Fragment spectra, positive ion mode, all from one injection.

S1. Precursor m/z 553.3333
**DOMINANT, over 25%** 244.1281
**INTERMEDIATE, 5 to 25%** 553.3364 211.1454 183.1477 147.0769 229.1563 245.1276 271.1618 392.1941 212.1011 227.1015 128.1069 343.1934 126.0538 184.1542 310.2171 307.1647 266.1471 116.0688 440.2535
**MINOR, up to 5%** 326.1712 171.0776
[M+H]+ of C26H44N6O7; a weak lead is CC(C)CC(N)C(=O)N1CCCC1C(=O)NC(C(=O)N1CCCC1C(=O)NC(CCC(N)=O)C(=O)O)C(C)C or something close to it. Elutes at 2.6 min.
Fragment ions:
- m/z 126.0538 C6H8NO2+
- m/z 128.1069 C7H14NO+
- m/z 147.0769 C5H11N2O3+
- m/z 184.1542 C8H18N5+
- m/z 211.1454 C11H19N2O2+
- m/z 227.1015 C10H15N2O4+
- m/z 229.1563 C14H19N3+•
- m/z 244.1281 C10H18N3O4+
- m/z 245.1276 C14H17N2O2+
- m/z 271.1618 C8H23N4O6+
- m/z 307.1647 C16H23N2O4+
- m/z 310.2171 C21H28NO+
- m/z 326.1712 C15H24N3O5+
- m/z 343.1934 C10H27N6O7+
- m/z 440.2535 C25H34N3O4+
- m/z 553.3364 precursor
Ranked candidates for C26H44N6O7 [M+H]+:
- CC(C)CC(N)C(=O)N1CCCC1C(=O)NC(C(=O)N1CCCC1C(=O)NC(CCC(N)=O)C(=O)O)C(C)C 0.43
- CCC(C)C(N)C(=O)N1CCCC1C(=O)NC(C(=O)N1CCCC1C(=O)NC(CCC(N)=O)C(=O)O)C(C)C (in silico) 0.07
- something else 0.50

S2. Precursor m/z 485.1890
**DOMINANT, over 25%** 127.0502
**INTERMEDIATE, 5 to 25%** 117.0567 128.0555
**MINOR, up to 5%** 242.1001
Best ion formula, uncertain: C20H29N4O10+. A better scan would help confirm this. Elutes at 0.9 min.
Fragment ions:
- m/z 117.0567 C8H7N+•
- m/z 127.0502 C5H7N2O2+
Ranked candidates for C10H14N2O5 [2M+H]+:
- Thymidine, Cc1cn(C2CC(O)C(CO)O2)c(=O)[nH]c1=O 0.30
- something else 0.70

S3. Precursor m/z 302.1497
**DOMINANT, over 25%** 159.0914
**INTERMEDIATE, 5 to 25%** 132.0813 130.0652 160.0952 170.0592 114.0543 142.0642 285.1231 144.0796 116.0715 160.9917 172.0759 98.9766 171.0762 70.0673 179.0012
[M+H]+ of C16H19N3O3; probably trp-pro, NC(Cc1c[nH]c2ccccc12)C(=O)N1CCCC1C(=O)O or a near isomer. Class: Carboxylic acids and derivatives. Elutes at 2.7 min.
Fragment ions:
- m/z 114.0543 C5H8NO2+
- m/z 116.0715 C5H10NO2+
- m/z 130.0652 C9H8N+
- m/z 132.0813 C9H10N+
- m/z 142.0642 C10H8N+
- m/z 144.0796 C10H10N+
- m/z 159.0914 C10H11N2+
- m/z 170.0592 C11H8NO+
- m/z 171.0762 C7H11N2O3+
- m/z 172.0759 C11H10NO+
- m/z 285.1231 C16H17N2O3+
Ranked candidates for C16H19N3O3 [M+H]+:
- trp-pro, NC(Cc1c[nH]c2ccccc12)C(=O)N1CCCC1C(=O)O 0.82
- something else 0.18

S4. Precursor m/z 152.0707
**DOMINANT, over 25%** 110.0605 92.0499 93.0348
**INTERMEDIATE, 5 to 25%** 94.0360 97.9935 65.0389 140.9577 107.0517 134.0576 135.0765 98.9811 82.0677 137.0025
[M+H]+ of C8H9NO2, probably Acetaminophen, CC(=O)Nc1ccc(O)cc1. A better scan would help confirm this. Elutes at 2.1 min.
Fragment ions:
- m/z 65.0389 C5H5+
- m/z 92.0499 C6H6N+
- m/z 110.0605 C6H8NO+
Ranked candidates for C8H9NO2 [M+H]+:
- Acetaminophen, CC(=O)Nc1ccc(O)cc1 0.84
- something else 0.16

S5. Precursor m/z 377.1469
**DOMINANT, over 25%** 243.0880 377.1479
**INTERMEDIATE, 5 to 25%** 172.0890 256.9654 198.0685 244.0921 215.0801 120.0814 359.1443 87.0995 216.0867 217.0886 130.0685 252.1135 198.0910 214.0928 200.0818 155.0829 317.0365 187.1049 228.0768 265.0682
Tentatively Riboflavin, Cc1cc2nc3c(=O)[nH]c(=O)nc-3n(CC(O)C(O)C(O)CO)c2cc1C (C17H20N4O6, [M+H]+). Elutes at 2.7 min.
Fragment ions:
- m/z 120.0814 C8H10N+
- m/z 172.0890 C12H12O+•
- m/z 198.0685 C13H10O2+•
- m/z 198.0910 C13H12NO+
- m/z 200.0818 C11H10N3O+
- m/z 215.0801 C12H11N2O2+
- m/z 216.0867 C9H14NO5+
- m/z 228.0768 C12H10N3O2+
- m/z 252.1135 C15H14N3O+
- m/z 377.1479 precursor
Ranked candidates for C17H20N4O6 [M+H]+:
- Riboflavin, Cc1cc2nc3c(=O)[nH]c(=O)nc-3n(CC(O)C(O)C(O)CO)c2cc1C 0.56
- Cc1ccc2c(nc3c(=O)[nH]c(=O)nc-3n2CC(O)C(O)C(O)CO)c1C 0.06
- something else 0.38

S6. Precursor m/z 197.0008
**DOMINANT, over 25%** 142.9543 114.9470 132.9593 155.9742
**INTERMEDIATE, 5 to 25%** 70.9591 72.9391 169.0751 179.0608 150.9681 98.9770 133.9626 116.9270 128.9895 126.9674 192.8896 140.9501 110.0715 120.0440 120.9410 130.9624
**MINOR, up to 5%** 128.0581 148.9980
Likely inorganic or metal-containing ion. Elutes at 1.8 min.

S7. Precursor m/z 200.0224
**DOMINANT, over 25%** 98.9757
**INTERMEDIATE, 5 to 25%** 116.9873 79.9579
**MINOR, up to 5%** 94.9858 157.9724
Likely inorganic or metal-containing ion. Elutes at 1.6 min.

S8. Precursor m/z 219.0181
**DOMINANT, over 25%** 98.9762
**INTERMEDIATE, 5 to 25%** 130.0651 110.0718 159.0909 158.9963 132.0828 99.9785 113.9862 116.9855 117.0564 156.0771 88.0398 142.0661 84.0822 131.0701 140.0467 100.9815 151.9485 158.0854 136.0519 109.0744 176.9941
Likely inorganic or metal-containing ion. A better scan would help confirm this. Elutes at 2.3 min.

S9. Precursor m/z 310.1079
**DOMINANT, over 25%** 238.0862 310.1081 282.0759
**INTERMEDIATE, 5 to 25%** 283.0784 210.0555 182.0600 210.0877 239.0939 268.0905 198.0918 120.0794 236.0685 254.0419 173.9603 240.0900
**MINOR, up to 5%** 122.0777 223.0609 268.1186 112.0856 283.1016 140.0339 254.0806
Best ion formula, uncertain: C18H16NO4+. Elutes at 2.7 min.
Fragment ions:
- m/z 120.0794 C8H10N+
- m/z 140.0339 C6H6NO3+
- m/z 182.0600 C12H8NO+
- m/z 198.0918 C13H12NO+
- m/z 210.0555 C13H8NO2+
- m/z 236.0685 C15H10NO2+
- m/z 238.0862 C15H12NO2+
- m/z 254.0806 C15H12NO3+
- m/z 282.0759 C16H12NO4+
- m/z 310.1081 precursor

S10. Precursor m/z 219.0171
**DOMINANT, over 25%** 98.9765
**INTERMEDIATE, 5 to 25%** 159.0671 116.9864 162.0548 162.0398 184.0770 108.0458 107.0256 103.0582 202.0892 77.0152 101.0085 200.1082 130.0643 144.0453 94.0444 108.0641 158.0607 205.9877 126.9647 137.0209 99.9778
Likely inorganic or metal-containing ion. A better scan would help confirm this. Elutes at 2.7 min.

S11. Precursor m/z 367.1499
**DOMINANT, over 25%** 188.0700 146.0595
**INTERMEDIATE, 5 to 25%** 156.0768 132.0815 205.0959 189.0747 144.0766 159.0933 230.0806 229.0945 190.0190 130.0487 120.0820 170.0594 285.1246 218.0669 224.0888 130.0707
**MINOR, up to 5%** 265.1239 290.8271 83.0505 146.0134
Ion C17H23N2O7+, likely [M+H]+ of C17H22N2O7; structure open. Elutes at 2.1 min.
Fragment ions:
- m/z 130.0487 C5H8NO3+
- m/z 132.0815 C9H10N+
- m/z 146.0595 C9H8NO+
- m/z 170.0594 C11H8NO+
- m/z 188.0700 C11H10NO2+
- m/z 205.0959 C11H13N2O2+
- m/z 218.0669 C8H12NO6+
- m/z 230.0806 C13H12NO3+
- m/z 285.1246 C16H17N2O3+

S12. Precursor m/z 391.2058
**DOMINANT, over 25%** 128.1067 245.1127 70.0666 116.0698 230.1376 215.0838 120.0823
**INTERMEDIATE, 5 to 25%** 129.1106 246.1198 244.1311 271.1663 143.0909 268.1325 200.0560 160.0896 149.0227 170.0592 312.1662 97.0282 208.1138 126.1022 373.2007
Ion C17H31N2O8+, likely [M+H]+ of C17H30N2O8; structure open. A better scan would help confirm this. Elutes at 2.3 min.
Fragment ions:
- m/z 97.0282 C5H5O2+
- m/z 116.0698 C5H10NO2+
- m/z 128.1067 C7H14NO+
- m/z 149.0227 C8H5O3+
- m/z 170.0592 C11H8NO+
- m/z 200.0560 C8H10NO5+
- m/z 230.1376 C11H20NO4+
- m/z 244.1311 C15H18NO2+
- m/z 245.1127 C10H17N2O5+
- m/z 271.1663 C13H23N2O4+
- m/z 312.1662 C12H26NO8+

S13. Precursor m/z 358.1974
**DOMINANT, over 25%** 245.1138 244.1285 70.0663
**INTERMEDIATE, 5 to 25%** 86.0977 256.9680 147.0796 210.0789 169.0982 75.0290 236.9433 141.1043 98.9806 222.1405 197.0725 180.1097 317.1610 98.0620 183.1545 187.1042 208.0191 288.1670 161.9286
Ion C16H28N3O6+, likely [M+H]+ of C16H27N3O6; structure open. Elutes at 1.9 min.
Fragment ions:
- m/z 70.0663 C4H8N+
- m/z 147.0796 C10H11O+
- m/z 169.0982 C8H13N2O2+
- m/z 210.0789 C13H10N2O+•
- m/z 244.1285 C10H18N3O4+
- m/z 245.1138 C10H17N2O5+
Ranked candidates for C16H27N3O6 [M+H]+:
- Ile-Pro-Glu, CCC(C)C(N)C(=O)N1CCCC1C(=O)NC(CCC(=O)O)C(=O)O 0.21
- Leu-Pro-Glu, CC(C)CC(N)C(=O)N1CCCC1C(=O)NC(CCC(=O)O)C(=O)O 0.08
- CCC(C)C(N)C(=O)N1CCCC1C(=O)NC(C(=O)O)C(C)C(=O)O (in silico) 0.04
- something else 0.67

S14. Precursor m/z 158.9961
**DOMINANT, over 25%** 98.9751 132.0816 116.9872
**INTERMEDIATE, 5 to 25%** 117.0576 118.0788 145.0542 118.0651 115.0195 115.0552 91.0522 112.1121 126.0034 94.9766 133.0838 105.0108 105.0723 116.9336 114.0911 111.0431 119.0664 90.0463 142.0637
Reads as iron adduct ion (FeC2H7N4O+). A better scan would help confirm this. Elutes at 2.3 min.

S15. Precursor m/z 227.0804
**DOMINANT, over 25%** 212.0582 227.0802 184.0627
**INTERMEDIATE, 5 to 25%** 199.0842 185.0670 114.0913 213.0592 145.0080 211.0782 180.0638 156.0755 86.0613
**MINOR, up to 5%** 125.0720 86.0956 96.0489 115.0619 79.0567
Ion C13H11N2O2+, likely [M+H]+ of C13H10N2O2; structure open. A better scan would help confirm this. Elutes at 2.3 min.
Fragment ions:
- m/z 184.0627 C11H8N2O+•
- m/z 212.0582 C12H8N2O2+•
- m/z 227.0802 precursor
Ranked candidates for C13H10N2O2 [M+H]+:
- 6-Methoxyphenazin-1-ol, COc1cccc2nc3c(O)cccc3nc12 0.07
- C[n+]1c2cc(O)ccc2nc2c([O-])cccc21 (in silico) 0.04
- something else 0.89

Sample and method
Organism: Pseudomonas aeruginosa
Mass spectrometer: impact
Study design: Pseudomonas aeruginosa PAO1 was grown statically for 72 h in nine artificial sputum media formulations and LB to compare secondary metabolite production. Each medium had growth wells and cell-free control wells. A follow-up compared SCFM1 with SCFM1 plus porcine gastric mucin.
Setting: static 24-well plate, 37 C
Time: 72 h
Porcine gastric mucin % w/v: 0.5
Strain: PAO1
Medium: SCFM2 artificial sputum medium
Data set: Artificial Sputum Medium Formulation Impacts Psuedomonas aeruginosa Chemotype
